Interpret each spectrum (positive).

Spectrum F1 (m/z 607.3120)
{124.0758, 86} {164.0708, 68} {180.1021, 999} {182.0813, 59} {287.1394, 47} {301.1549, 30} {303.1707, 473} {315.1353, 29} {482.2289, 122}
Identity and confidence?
C33H43N4O7+; most likely C33H42N4O7 as [M+H]+. No structure assigned. Observed at 201 s.
Annotated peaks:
  124.0758 = C7H10NO+
  164.0708 = C9H10NO2+
  180.1021 = C10H14NO2+
  182.0813 = C9H12NO3+
  287.1394 = C16H19N2O3+
  303.1707 = C17H23N2O3+
  482.2289 = C26H32N3O6+

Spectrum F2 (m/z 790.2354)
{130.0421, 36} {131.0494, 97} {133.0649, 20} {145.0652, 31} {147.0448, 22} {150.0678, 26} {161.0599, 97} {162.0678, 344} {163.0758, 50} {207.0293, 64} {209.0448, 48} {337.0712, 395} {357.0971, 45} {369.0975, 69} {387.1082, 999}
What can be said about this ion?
Likely Cleomiscosin A, COc1cc(C2Oc3c(OC)cc4ccc(=O)oc4c3OC2CO)ccc1O or a close isomer (C20H18O8, [2M+NH4]+). Class: Coumarinolignans. Another ion of the same compound would help confirm this. Observed at 194 s.
Annotated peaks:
  131.0494 = C9H7O+
  161.0599 = C10H9O2+
  162.0678 = C10H10O2+•
  163.0758 = C10H11O2+
  207.0293 = C10H7O5+
  209.0448 = C10H9O5+
  337.0712 = C19H13O6+
  357.0971 = C19H17O7+
  369.0975 = C20H17O7+
  387.1082 = C20H19O8+

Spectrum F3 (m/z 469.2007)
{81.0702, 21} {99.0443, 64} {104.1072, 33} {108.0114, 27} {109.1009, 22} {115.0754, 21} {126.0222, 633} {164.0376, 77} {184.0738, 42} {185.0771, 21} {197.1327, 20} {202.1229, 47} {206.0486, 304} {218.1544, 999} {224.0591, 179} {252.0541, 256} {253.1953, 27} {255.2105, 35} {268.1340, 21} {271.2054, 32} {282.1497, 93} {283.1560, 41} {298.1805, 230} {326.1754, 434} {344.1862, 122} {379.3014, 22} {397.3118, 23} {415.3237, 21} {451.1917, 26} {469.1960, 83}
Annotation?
Ranked ion formulas (unconfirmed): C22H33N2O7S+, score 0.71. The first would be C22H32N2O7S as [M+H]+. Assuming C22H33N2O7S+: peaks explained: 344.1862 C20H26NO4+, 326.1754 C20H24NO3+, 298.1805 C19H24NO2+, 282.1497 C18H20NO2+, 252.0541 C8H14NO6S+, 224.0591 C7H14NO5S+, 218.1544 C14H20NO+, 206.0486 C7H12NO4S+, 202.1229 C13H16NO+, 164.0376 C5H10NO3S+, 126.0222 C2H8NO3S+, 99.0443 C5H7O2+. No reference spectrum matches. Observed at 200 s.

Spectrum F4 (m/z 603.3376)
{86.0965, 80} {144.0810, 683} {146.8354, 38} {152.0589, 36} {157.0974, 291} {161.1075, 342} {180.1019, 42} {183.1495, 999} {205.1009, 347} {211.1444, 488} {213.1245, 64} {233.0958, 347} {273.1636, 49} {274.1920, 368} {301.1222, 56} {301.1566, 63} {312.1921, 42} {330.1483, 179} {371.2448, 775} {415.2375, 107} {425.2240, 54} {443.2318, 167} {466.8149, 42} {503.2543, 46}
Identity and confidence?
By mass alone: 161.1075 C10H13N2+, 157.0974 C7H13N2O2+, 144.0810 C10H10N+, 86.0965 C5H12N+. Formula: undetermined. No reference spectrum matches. Observed at 185 s.

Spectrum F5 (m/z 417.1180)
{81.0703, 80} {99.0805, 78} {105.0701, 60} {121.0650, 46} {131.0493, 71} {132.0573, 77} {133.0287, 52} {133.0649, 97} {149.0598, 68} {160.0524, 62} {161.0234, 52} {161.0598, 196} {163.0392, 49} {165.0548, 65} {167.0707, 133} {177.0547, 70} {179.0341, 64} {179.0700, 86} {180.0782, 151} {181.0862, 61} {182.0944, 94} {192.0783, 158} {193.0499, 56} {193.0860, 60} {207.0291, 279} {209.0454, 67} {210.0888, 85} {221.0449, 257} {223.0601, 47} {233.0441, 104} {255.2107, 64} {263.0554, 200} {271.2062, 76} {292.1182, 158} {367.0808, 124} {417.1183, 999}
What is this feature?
Tentatively Clemiscosin D, COc1cc(C2Oc3c(c(OC)cc4ccc(=O)oc34)OC2CO)cc(OC)c1O or a related isomer (C21H20O9, [M+H]+). Observed at 185 s.
Ranked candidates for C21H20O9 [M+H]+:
  14% Cleomiscosin C, COc1cc(C2Oc3c(OC)cc4ccc(=O)oc4c3OC2CO)cc(OC)c1O
  7% Clemiscosin D, COc1cc(C2Oc3c(c(OC)cc4ccc(=O)oc34)OC2CO)cc(OC)c1O
  4% Aleuritin, COc1cc(C2Oc3c(OC)cc4oc(=O)ccc4c3OC2CO)cc(OC)c1O
  75% other
Annotated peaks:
  81.0703 = C6H9+
  99.0805 = C6H11O+
  105.0701 = C8H9+
  121.0650 = C8H9O+
  131.0493 = C9H7O+
  132.0573 = C9H8O+•
  133.0287 = C8H5O2+
  133.0649 = C9H9O+
  149.0598 = C9H9O2+
  160.0524 = C10H8O2+•
  161.0234 = C9H5O3+
  161.0598 = C10H9O2+
  163.0392 = C9H7O3+
  165.0548 = C9H9O3+
  167.0707 = C9H11O3+
  177.0547 = C10H9O3+
  179.0341 = C9H7O4+
  179.0700 = C10H11O3+
  180.0782 = C10H12O3+•
  181.0862 = C10H13O3+
  182.0944 = C10H14O3+•
  192.0783 = C11H12O3+•
  193.0499 = C10H9O4+
  193.0860 = C11H13O3+
  207.0291 = C10H7O5+
  209.0454 = C10H9O5+
  210.0888 = C11H14O4+•
  221.0449 = C11H9O5+
  223.0601 = C11H11O5+
  233.0441 = C12H9O5+
  263.0554 = C13H11O6+
  367.0808 = C20H15O7+ (CH6O2 lost)
  417.1183 = precursor

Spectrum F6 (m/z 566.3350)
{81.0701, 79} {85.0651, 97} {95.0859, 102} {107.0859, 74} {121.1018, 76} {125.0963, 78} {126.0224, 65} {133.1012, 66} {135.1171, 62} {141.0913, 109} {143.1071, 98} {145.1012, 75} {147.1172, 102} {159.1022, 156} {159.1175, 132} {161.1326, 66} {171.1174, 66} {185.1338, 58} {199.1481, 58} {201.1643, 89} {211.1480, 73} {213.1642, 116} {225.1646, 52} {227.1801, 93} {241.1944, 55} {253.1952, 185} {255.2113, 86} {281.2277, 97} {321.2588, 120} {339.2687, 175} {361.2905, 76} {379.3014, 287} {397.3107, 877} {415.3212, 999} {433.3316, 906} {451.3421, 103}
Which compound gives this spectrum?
Ion formula probably C27H52NO9S+. Observed at 195 s.

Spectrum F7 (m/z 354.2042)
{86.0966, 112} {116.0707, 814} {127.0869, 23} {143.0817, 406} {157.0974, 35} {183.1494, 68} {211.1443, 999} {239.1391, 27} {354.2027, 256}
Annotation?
By mass alone: 143.0817 C6H11N2O2+, 116.0707 C5H10NO2+, 86.0966 C5H12N+. Formula: undetermined. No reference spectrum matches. Observed at 185 s.

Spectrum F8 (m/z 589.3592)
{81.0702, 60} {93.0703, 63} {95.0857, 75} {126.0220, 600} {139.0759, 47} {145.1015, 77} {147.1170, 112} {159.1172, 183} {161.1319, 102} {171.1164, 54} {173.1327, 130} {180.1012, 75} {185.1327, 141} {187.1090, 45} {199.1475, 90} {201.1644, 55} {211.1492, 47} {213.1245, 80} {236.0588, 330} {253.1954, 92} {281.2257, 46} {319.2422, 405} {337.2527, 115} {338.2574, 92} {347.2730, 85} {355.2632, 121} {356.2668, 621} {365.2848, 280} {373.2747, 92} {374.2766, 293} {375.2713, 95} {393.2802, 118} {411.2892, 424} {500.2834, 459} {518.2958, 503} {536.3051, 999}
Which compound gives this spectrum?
By mass alone: 173.1327 C13H17+, 171.1164 C13H15+, 159.1172 C12H15+, 147.1170 C11H15+, 145.1015 C11H13+, 95.0857 C7H11+, 93.0703 C7H9+, 81.0702 C6H9+. Formula: undetermined. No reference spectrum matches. Observed at 192 s.

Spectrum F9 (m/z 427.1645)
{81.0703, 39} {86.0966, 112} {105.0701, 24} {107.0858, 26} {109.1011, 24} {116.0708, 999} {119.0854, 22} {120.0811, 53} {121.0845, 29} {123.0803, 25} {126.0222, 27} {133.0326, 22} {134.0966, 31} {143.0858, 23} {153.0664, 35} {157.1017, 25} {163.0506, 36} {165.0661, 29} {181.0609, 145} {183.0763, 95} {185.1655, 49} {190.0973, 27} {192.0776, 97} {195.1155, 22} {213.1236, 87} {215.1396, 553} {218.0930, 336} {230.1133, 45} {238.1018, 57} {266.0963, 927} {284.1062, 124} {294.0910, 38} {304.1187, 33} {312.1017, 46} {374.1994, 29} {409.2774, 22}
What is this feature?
By mass alone: 120.0811 C8H10N+, 116.0708 C5H10NO2+, 86.0966 C5H12N+. Ranked ion formulas (unconfirmed): C18H27N4O6S+, score 0.20. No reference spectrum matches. Observed at 154 s.

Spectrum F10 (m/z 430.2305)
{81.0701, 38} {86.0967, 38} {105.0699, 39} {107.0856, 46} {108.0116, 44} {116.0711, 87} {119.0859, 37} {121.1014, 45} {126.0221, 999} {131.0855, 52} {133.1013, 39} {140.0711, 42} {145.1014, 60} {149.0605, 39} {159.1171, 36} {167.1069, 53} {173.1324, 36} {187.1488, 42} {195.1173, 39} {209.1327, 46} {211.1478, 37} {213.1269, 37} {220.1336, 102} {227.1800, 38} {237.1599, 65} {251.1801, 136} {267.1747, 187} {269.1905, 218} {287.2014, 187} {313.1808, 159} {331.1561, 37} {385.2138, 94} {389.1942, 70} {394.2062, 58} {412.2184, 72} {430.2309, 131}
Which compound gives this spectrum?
By mass alone: 145.1014 C11H13+, 131.0855 C10H11+, 116.0711 C5H10NO2+. Ranked ion formulas (unconfirmed): C24H30F2N3O2+, score 0.18. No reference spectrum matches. Observed at 169 s.

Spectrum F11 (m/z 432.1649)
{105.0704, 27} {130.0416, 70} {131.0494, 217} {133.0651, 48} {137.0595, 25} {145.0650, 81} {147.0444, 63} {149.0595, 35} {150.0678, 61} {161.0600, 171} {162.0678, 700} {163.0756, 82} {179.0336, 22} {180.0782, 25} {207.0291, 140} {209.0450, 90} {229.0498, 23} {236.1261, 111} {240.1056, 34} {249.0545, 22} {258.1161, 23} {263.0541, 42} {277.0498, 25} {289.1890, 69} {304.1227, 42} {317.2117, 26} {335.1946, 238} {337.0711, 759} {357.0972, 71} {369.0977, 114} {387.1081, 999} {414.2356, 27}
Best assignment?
C22H26NO8+; most likely C22H22O8 as [M+NH4]+. No structure assigned. Class: Coumarinolignans. This scan alone may not settle the call. Observed at 194 s.
Ranked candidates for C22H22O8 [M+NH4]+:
  24% CCOc1ccc(C2Oc3c(c(OC)cc4ccc(=O)oc34)OC2CO)cc1OC
  7% CCOc1ccc(C2Oc3c(OC)cc4ccc(=O)oc4c3OC2CO)cc1OC (in silico)
  69% other
Annotated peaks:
  131.0494 = C9H7O+
  133.0651 = C9H9O+
  145.0650 = C10H9O+
  147.0444 = C9H7O2+
  161.0600 = C10H9O2+
  162.0678 = C10H10O2+•
  163.0756 = C10H11O2+
  207.0291 = C10H7O5+
  209.0450 = C10H9O5+
  263.0541 = C13H11O6+
  337.0711 = C19H13O6+ (C3H13NO2 lost)
  357.0972 = C19H17O7+ (C3H9NO lost)
  369.0977 = C20H17O7+ (C2H9NO lost)
  387.1081 = C20H19O8+ (C2H7N lost)

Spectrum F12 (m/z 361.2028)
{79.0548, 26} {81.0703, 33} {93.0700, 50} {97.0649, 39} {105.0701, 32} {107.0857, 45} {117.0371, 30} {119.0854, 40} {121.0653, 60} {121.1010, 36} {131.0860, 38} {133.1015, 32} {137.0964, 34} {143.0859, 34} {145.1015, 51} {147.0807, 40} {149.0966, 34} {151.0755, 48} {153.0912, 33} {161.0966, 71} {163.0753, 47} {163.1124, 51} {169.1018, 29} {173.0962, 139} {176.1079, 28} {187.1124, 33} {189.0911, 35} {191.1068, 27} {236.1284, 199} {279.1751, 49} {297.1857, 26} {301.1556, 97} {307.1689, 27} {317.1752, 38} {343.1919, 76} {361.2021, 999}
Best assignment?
C21H29O5+; most likely C21H28O5 as [M+H]+. No structure assigned. Observed at 196 s.
Annotated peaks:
  79.0548 = C6H7+
  81.0703 = C6H9+
  93.0700 = C7H9+
  97.0649 = C6H9O+
  105.0701 = C8H9+
  107.0857 = C8H11+
  119.0854 = C9H11+
  121.0653 = C8H9O+
  121.1010 = C9H13+
  131.0860 = C10H11+
  133.1015 = C10H13+
  137.0964 = C9H13O+
  143.0859 = C11H11+
  145.1015 = C11H13+
  147.0807 = C10H11O+
  149.0966 = C10H13O+
  151.0755 = C9H11O2+
  153.0912 = C9H13O2+
  161.0966 = C11H13O+
  163.0753 = C10H11O2+
  163.1124 = C11H15O+
  169.1018 = C13H13+
  173.0962 = C12H13O+
  187.1124 = C13H15O+
  189.0911 = C12H13O2+
  191.1068 = C12H15O2+
  279.1751 = C20H23O+ (CH6O4 lost)
  297.1857 = C20H25O2+ (CH2O2 + H2O lost)
  307.1689 = C21H23O2+ (3 H2O lost)
  317.1752 = C19H25O4+ (C2H4O lost)
  343.1919 = C21H27O4+ (H2O lost)
  361.2021 = precursor

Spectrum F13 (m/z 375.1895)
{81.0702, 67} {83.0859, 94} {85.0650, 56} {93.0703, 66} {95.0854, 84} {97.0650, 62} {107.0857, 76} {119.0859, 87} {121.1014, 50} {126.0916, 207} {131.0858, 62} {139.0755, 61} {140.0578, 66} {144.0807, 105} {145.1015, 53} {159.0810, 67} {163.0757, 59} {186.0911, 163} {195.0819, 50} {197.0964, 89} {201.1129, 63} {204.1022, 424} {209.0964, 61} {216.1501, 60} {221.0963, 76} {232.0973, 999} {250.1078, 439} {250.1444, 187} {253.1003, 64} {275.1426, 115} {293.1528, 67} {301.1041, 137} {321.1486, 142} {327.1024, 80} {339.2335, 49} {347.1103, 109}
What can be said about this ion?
By mass alone: 145.1015 C11H13+, 144.0807 C10H10N+, 131.0858 C10H11+, 126.0916 C7H12NO+, 121.1014 C9H13+, 119.0859 C9H11+, 107.0857 C8H11+, 97.0650 C6H9O+, 95.0854 C7H11+, 93.0703 C7H9+, 85.0650 C5H9O+, 83.0859 C6H11+, 81.0702 C6H9+. Formula: undetermined. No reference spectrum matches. Observed at 193 s.

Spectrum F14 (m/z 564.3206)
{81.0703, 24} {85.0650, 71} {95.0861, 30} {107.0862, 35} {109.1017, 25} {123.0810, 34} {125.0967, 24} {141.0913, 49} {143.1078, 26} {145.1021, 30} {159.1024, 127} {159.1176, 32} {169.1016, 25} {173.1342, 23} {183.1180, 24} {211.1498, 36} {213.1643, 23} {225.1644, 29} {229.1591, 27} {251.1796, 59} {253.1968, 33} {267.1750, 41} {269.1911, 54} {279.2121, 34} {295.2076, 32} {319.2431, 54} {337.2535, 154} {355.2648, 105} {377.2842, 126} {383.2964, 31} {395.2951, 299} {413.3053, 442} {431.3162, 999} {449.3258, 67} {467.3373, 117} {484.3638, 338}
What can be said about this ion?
Ion formula probably C27H50NO9S+. Observed at 188 s.

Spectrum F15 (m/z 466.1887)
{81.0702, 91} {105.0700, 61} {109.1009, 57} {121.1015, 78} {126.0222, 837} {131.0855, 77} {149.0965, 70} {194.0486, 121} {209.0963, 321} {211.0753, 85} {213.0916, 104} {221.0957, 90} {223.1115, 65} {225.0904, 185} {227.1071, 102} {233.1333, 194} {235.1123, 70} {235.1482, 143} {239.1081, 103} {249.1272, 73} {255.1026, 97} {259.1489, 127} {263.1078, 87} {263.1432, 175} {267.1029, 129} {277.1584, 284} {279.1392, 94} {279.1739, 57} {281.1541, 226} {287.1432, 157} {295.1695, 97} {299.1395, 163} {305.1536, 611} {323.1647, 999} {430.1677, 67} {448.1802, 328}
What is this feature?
Ion formula probably C23H32NO7S+. Observed at 184 s.
Annotated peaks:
  81.0702 = C6H9+
  105.0700 = C8H9+
  109.1009 = C8H13+
  121.1015 = C9H13+
  126.0222 = C2H8NO3S+
  131.0855 = C10H11+
  149.0965 = C10H13O+
  194.0486 = C6H12NO4S+
  209.0963 = C15H13O+
  211.0753 = C14H11O2+
  213.0916 = C14H13O2+
  221.0957 = C16H13O+
  223.1115 = C16H15O+
  225.0904 = C15H13O2+
  227.1071 = C15H15O2+
  233.1333 = C18H17+
  235.1123 = C17H15O+
  235.1482 = C18H19+
  239.1081 = C16H15O2+
  249.1272 = C18H17O+
  255.1026 = C16H15O3+
  259.1489 = C20H19+
  263.1432 = C19H19O+
  267.1029 = C17H15O3+
  277.1584 = C20H21O+
  279.1392 = C19H19O2+
  279.1739 = C20H23O+
  281.1541 = C19H21O2+
  287.1432 = C21H19O+
  295.1695 = C20H23O2+
  305.1536 = C21H21O2+
  323.1647 = C21H23O3+
  430.1677 = C23H28NO5S+ (2 H2O lost)
  448.1802 = C23H30NO6S+ (H2O lost)

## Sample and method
Source: Mus musculus
Acquired on: Q Exactive
Sample: material: feces
Dataset: IHCair BSH mouse fecal QE
MassIVE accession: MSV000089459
